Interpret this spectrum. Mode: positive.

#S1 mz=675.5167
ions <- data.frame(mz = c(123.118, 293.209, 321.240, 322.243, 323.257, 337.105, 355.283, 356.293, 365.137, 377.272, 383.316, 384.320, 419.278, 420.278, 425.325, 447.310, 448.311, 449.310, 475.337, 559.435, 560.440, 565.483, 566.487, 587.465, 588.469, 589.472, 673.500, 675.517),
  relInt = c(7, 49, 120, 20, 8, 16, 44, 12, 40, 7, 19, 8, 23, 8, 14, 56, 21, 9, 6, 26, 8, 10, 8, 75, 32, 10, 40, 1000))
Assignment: Tentative composition C39H72NaO7+. Retention 11.6 min.
Peaks: 123.118 = C9H15+ | 293.209 = C16H30NaO3+ | 321.240 = C18H34NaO3+ | 323.257 = C18H36NaO3+ | 355.283 = C19H40NaO4+ | 419.278 = C23H40NaO5+ | 425.325 = C23H46NaO5+ | 447.310 = C25H44NaO5+ | 559.435 = C33H60NaO5+ (loss of C6H12O2) | 587.465 = C35H64NaO5+ (loss of C4H8O2) | 675.517 = C39H72NaO7+ precursor

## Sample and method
Source given for the study: food metagenome
Instrument: maXis
Sample metadata: extract: ethanol extraction; method: C18 RP-UHPLC, positive mode, Bruker maXis Impact
Title: GFOP beverage
MassIVE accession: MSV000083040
